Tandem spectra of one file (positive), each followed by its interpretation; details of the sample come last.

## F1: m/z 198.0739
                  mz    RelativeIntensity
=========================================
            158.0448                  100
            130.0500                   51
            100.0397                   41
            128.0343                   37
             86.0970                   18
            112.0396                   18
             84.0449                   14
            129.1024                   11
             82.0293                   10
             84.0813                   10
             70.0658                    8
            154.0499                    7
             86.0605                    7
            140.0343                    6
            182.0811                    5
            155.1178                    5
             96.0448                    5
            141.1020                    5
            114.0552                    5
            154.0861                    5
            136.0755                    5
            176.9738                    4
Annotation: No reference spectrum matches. No formula scored well. Small ions: 130.0500 C5H8NO3+, 128.0343 C5H6NO3+, 100.0397 C4H6NO2+. Observed at 3.2 min.

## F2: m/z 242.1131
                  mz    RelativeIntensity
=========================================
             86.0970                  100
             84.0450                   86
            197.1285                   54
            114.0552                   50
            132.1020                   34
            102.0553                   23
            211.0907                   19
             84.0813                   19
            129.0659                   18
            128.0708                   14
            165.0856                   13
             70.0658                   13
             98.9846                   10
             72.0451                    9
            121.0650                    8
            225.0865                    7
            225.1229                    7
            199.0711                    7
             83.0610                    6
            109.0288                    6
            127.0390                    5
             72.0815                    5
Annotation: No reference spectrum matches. No formula scored well. Small ions: 114.0552 C5H8NO2+, 86.0970 C5H12N+, 84.0450 C4H6NO+. Often a marker: 86.0970 (leucine or isoleucine immonium), 84.0450 (glutamate or glutamine fragment); isomers are possible. Observed at 3.2 min.

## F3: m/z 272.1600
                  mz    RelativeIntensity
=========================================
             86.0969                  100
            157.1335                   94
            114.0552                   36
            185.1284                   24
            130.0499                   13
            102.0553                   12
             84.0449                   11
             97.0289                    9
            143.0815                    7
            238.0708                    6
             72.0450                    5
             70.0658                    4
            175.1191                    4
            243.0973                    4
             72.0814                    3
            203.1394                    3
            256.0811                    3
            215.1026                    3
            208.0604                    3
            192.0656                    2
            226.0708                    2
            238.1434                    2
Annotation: Tentative composition C12H22N3O4+. This ion alone may not settle the call. Observed at 3.3 min.

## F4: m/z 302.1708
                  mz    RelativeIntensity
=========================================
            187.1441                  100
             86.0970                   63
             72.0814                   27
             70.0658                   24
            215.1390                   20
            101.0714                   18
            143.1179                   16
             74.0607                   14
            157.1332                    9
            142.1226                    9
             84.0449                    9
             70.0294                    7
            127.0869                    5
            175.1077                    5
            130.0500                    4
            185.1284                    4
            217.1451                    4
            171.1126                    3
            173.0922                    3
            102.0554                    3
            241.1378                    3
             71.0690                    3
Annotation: Ion C13H24N3O5+, likely [M+H]+ of C13H23N3O5; structure open. This scan alone may not settle the call. Observed at 3.3 min.

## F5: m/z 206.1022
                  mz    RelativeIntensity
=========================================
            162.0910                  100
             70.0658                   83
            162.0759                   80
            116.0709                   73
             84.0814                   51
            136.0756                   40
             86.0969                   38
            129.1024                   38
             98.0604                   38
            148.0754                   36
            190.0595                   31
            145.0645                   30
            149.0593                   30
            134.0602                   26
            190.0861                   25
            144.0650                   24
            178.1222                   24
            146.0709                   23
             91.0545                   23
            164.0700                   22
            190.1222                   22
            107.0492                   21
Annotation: Tentative composition C8H16NO5+. This scan alone may not settle the call. Observed at 3.3 min.

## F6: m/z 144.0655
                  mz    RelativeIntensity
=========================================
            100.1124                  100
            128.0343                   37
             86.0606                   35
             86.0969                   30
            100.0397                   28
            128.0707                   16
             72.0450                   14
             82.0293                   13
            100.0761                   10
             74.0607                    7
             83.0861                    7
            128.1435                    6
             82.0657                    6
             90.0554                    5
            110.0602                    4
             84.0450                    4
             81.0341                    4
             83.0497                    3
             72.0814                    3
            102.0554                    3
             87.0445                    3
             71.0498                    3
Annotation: Composition C6H10NO3+; not identified further. Observed at 3.3 min.

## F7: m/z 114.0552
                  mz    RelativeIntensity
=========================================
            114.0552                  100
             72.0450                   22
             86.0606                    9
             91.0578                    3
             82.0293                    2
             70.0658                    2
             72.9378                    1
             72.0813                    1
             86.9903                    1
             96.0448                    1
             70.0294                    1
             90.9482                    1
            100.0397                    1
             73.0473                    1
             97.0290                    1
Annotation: Ion C5H8NO2+, likely [M+H]+ of C5H7NO2; structure open. Observed at 3.4 min.

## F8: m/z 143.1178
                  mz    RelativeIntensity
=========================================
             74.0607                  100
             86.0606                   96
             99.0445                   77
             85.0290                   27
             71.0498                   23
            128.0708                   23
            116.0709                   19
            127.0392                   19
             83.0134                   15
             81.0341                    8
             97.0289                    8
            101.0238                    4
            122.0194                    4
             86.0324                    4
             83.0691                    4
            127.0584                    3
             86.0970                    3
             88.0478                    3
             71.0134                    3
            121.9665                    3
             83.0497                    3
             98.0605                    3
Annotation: Composition C7H15N2O+; not identified further. This scan alone may not settle the call. Observed at 3.4 min.

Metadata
Source: Streptomyces clavuligerus
MS platform: Q Exactive
Extract: methanol
Genotype: nocE overexpression
Data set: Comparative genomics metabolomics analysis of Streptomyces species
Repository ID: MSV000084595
